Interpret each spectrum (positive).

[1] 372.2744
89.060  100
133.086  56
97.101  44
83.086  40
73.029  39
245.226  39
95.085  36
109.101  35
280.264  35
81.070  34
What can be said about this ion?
Best ion formula, uncertain: C20H38NO5+. Estimated probability 0.84. RT = 2.2 min.
Peaks:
  73.029 = C3H5O2+
  81.070 = C6H9+
  83.086 = C6H11+
  95.085 = C7H11+
  97.101 = C7H13+
  109.101 = C8H13+
  245.226 = C18H29+
  280.264 = C18H34NO+ (loss of C2H4O4)

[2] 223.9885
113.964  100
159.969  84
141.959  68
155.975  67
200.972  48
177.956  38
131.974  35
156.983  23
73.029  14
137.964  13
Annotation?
Reads as inorganic or metal-containing ion. Estimated probability 0.80. RT = 2.1 min

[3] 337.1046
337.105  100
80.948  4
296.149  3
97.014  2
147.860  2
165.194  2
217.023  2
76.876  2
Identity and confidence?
Composition C18H18NaO5+; not identified further. This ion alone may not settle the call. RT = 2.1 min

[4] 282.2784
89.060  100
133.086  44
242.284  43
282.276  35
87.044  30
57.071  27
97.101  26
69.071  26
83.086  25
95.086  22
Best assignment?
Composition C18H36NO+; not identified further. Class: Fatty Acyls. Estimated probability 1.00. RT = 2.2 min.
Peaks:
  57.071 = C4H9+
  69.071 = C5H9+
  83.086 = C6H11+
  95.086 = C7H11+
  97.101 = C7H13+

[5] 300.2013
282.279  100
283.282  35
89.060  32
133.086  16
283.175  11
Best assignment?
Composition C12H30NO7+; not identified further. Some main peaks are unassigned, so the spectrum may be mixed. RT = 2.1 min

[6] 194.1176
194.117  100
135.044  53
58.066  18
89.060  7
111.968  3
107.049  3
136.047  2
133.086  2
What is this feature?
Tentatively (4-carboxyphenyl)methyl-trimethylazanium, C[N+](C)(C)Cc1ccc(C(=O)O)cc1 (C11H16NO2, [M]+). Estimated probability 0.57. RT = 2.3 min.
Ranked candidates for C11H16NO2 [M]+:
  (4-carboxyphenyl)methyl-trimethylazanium, C[N+](C)(C)Cc1ccc(C(=O)O)cc1 (0.57)
  (3-carboxyphenyl)methyl-trimethylazanium, C[N+](C)(C)Cc1cccc(C(=O)O)c1 (0.06)
  none of these (0.37)
Peaks:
  58.066 = C3H8N+
  107.049 = C7H7O+ (loss of C4H9NO)
  135.044 = C8H7O2+ (loss of C3H9N)
  194.117 = precursor

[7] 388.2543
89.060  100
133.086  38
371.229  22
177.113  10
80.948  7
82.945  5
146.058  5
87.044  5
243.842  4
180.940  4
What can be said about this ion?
[M+NH4]+ of C16H34O9, probably Octaethylene glycol, OCCOCCOCCOCCOCCOCCOCCOCCO. Class: Organooxygen compounds. Estimated probability 0.89. RT = 2.1 min.
Ranked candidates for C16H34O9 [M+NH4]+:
  Octaethylene glycol, OCCOCCOCCOCCOCCOCCOCCOCCO (0.89)
  none of these (0.11)
Peaks:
  87.044 = C4H7O2+
  89.060 = C4H9O2+ (*CCOCCO)
  133.086 = C6H13O3+ (*CCOCCOCCO)
  177.113 = C8H17O4+ (*CCOCCOCCOCCO)
  371.229 = C16H35O9+ (loss of NH3)

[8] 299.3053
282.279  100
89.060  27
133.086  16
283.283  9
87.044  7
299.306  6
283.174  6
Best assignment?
Ion C18H39N2O+, likely [M+H]+ of C18H38N2O; structure open. Estimated probability 0.84. RT = 2.1 min.
Ranked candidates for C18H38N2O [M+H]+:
  N-(2-aminoethyl)hexadecanamide, CCCCCCCCCCCCCCCC(=O)NCCN (0.27)
  CCCCCCCCCCCCCCC(=O)NCCCN (in silico) (0.08)
  none of these (0.65)
Peaks:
  282.279 = C18H36NO+ (loss of NH3)
  299.306 = precursor

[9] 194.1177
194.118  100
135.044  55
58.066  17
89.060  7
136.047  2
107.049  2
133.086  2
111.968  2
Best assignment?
Tentatively (4-carboxyphenyl)methyl-trimethylazanium, C[N+](C)(C)Cc1ccc(C(=O)O)cc1 (C11H16NO2, [M]+). Estimated probability 0.57. RT = 1.9 min.
Ranked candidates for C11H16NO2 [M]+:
  (4-carboxyphenyl)methyl-trimethylazanium, C[N+](C)(C)Cc1ccc(C(=O)O)cc1 (0.57)
  (3-carboxyphenyl)methyl-trimethylazanium, C[N+](C)(C)Cc1cccc(C(=O)O)c1 (0.06)
  none of these (0.37)
Peaks:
  58.066 = C3H8N+
  107.049 = C7H7O+ (loss of C4H9NO)
  135.044 = C8H7O2+ (loss of C3H9N)
  194.118 = precursor

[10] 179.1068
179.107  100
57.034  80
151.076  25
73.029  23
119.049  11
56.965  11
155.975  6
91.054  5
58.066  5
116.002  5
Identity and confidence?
Ion C11H15O2+, likely [M+H]+ of C11H14O2; structure open. Estimated probability 0.85. RT = 1.9 min.
Peaks:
  57.034 = C3H5O+
  73.029 = C3H5O2+
  91.054 = C7H7+ (loss of C4H8O2)
  119.049 = C8H7O+ (loss of C3H8O)
  151.076 = C9H11O2+ (loss of C2H4)
  179.107 = precursor

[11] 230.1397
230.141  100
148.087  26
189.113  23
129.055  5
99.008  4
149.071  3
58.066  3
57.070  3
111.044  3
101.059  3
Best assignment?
Best ion formula, uncertain: C12H16N5+. Estimated probability 0.61. RT = 2.0 min.
Peaks:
  57.070 = C4H9+
  58.066 = C3H8N+
  148.087 = C8H10N3+ (loss of C4H6N2)
  149.071 = C6H7N5+•
  189.113 = C10H13N4+ (loss of C2H3N)
  230.141 = precursor

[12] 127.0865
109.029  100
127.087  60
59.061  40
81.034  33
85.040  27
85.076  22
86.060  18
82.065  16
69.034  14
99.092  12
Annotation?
Ion C6H11N2O+, likely [M+H]+ of C6H10N2O; structure open. Estimated probability 0.91. RT = 2.1 min.
Ranked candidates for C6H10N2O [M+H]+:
  2,4-dimethyl-4,5-dihydro-1H-pyrimidin-6-one, CC1=NC(C)CC(=O)N1 (0.32)
  2,5-dimethyl-4,5-dihydro-1H-pyrimidin-6-one, CC1=NCC(C)C(=O)N1 (0.12)
  2-methyl-1,4,5,6-tetrahydro-1,3-diazepin-7-one, CC1=NCCCC(=O)N1 (0.05)
  none of these (0.51)
Peaks:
  59.061 = C2H7N2+ (loss of C4H4O)
  69.034 = C4H5O+ (loss of C2H6N2)
  81.034 = C5H5O+ (loss of CH6N2)
  82.065 = C5H8N+ (loss of CH3NO)
  85.040 = C3H5N2O+ (loss of C3H6)
  85.076 = C4H9N2+ (loss of C2H2O)
  86.060 = C4H8NO+ (loss of C2H3N)
  99.092 = C5H11N2+ (loss of CO)
  127.087 = precursor

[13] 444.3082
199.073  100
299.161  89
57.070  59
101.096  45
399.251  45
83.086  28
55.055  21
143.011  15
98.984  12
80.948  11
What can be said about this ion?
Ion C20H47NO7P+, likely [M+NH4]+ of C20H43O7P; structure open. Class: Organic phosphoric acids and derivatives. Estimated probability 0.88. RT = 2.3 min.
Peaks:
  55.055 = C4H7+
  57.070 = C4H9+
  83.086 = C6H11+
  98.984 = H4O4P+
  101.096 = C6H13O+
  143.011 = C2H8O5P+
  199.073 = C6H16O5P+
  299.161 = C12H28O6P+
  399.251 = C18H40O7P+ (loss of C2H7N)

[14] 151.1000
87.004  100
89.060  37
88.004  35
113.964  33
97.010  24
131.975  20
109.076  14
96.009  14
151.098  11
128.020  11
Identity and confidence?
No annotation. RT = 1.9 min

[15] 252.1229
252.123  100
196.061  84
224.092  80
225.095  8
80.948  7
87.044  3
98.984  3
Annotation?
[M+H]+ of C13H17NO4, probably CCOC(=O)c1cc(C(=O)OCC)c(C)nc1C. Class: Pyridines and derivatives. Estimated probability 0.73. RT = 1.9 min.
Ranked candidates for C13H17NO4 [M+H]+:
  CCOC(=O)c1cc(C(=O)OCC)c(C)nc1C (0.73)
  diethyl 2-ethylpyridine-3,5-dicarboxylate, CCOC(=O)c1cnc(CC)c(C(=O)OCC)c1 (0.08)
  none of these (0.19)
Peaks:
  196.061 = C9H10NO4+ (loss of C4H8)
  224.092 = C11H14NO4+ (loss of C2H4)
  252.123 = precursor

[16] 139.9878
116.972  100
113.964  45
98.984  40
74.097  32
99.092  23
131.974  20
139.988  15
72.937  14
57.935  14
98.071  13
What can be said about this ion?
Reads as inorganic or metal-containing ion. A better scan would help confirm this. Estimated probability 0.78. RT = 2.2 min

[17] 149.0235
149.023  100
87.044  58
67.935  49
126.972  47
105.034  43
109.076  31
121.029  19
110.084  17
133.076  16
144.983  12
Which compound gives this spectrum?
Composition C8H5O3+; not identified further. A better scan would help confirm this. RT = 1.9 min

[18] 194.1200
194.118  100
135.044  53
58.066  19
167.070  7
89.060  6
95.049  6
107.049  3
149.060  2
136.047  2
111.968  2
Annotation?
Ion C11H16NO2+, likely [M+H]+ of C11H15NO2; structure open. Estimated probability 0.82. RT = 2.1 min.
Ranked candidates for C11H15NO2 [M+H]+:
  Butyl 4-aminobenzoate, CCCCOC(=O)c1ccc(N)cc1 (0.20)
  pentyl pyridine-4-carboxylate, CCCCCOC(=O)c1ccncc1 (0.04)
  none of these (0.76)
Peaks:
  58.066 = C3H8N+
  95.049 = C6H7O+ (loss of C5H9NO)
  107.049 = C7H7O+ (loss of C4H9NO)
  135.044 = C8H7O2+ (loss of C3H9N)
  149.060 = C9H9O2+ (loss of C2H7N)
  194.118 = precursor

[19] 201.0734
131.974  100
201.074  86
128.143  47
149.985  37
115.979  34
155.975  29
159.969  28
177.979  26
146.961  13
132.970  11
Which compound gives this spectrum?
Reads as inorganic or metal-containing ion. Estimated probability 0.80. RT = 2.2 min

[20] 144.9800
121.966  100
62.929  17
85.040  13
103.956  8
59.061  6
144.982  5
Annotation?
No confident match or formula. RT = 2.1 min

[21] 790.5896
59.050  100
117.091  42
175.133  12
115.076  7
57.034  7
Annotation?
[M+NH4]+ of C39H80O14, probably CC(O)COC(C)COC(C)COC(C)COC(C)COC(C)COC(C)COC(C)COC(C)COC(C)COC(C)COC(C)COC(C)CO. Class: Organooxygen compounds. Estimated probability 0.77. RT = 2.2 min.
Ranked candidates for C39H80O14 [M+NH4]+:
  CC(O)COC(C)COC(C)COC(C)COC(C)COC(C)COC(C)COC(C)COC(C)COC(C)COC(C)COC(C)COC(C)CO (0.77)
  none of these (0.23)
Peaks:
  57.034 = C3H5O+
  59.050 = C3H7O+
  115.076 = C6H11O2+
  117.091 = C6H13O2+
  175.133 = C9H19O3+

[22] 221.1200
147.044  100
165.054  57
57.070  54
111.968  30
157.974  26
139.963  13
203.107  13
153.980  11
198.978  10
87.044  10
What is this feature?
Low-mass fragments fit 87.044 C4H7O2+, 57.070 C4H9+. RT = 2.1 min

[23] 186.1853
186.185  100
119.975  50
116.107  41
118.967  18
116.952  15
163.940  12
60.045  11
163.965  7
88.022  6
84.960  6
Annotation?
Ion C11H24NO+, likely [M+H]+ of C11H23NO; structure open. RT = 2.0 min

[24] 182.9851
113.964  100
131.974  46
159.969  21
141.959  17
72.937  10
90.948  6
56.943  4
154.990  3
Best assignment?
Reads as inorganic or metal-containing ion. Estimated probability 0.80. RT = 2.1 min

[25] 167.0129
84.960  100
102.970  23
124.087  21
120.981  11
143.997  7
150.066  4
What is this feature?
Reads as inorganic or metal-containing ion. Estimated probability 0.80. RT = 1.9 min

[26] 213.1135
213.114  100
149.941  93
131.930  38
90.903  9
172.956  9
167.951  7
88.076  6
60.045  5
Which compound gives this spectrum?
Reads as inorganic or metal-containing ion. Estimated probability 0.80. RT = 2.1 min

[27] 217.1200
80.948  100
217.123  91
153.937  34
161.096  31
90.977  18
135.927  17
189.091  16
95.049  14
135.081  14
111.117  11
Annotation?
Low-mass fragments fit 135.081 C9H11O+, 111.117 C8H15+. RT = 2.0 min

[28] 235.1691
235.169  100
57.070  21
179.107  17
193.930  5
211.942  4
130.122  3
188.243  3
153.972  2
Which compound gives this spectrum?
Tentatively 3,5-Ditert-butyl-4-hydroxybenzaldehyde, CC(C)(C)c1cc(C=O)cc(C(C)(C)C)c1O (C15H22O2, [M+H]+). Estimated probability 0.53. RT = 2.2 min.
Ranked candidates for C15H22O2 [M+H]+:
  3,5-Ditert-butyl-4-hydroxybenzaldehyde, CC(C)(C)c1cc(C=O)cc(C(C)(C)C)c1O (0.53)
  3,5-Di-tert-butylsalicylaldehyde, CC(C)(C)c1cc(C=O)c(O)c(C(C)(C)C)c1 (0.09)
  none of these (0.38)
Peaks:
  57.070 = C4H9+
  179.107 = C11H15O2+ (loss of C4H8)
  235.169 = precursor

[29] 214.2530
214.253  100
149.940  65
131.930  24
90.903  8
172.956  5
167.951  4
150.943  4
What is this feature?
Best ion formula, uncertain: C14H32N+. RT = 2.1 min

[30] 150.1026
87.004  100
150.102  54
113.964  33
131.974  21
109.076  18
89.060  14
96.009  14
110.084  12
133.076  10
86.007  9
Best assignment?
Best ion formula, uncertain: C8H12N3+. The call may need more than this one scan. Some main peaks are unassigned, so the spectrum may be mixed. RT = 2.2 min

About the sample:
Acquired on: Q Exactive
This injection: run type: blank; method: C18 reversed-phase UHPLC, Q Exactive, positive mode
Study: EMP 500 Metabolomics
Tags: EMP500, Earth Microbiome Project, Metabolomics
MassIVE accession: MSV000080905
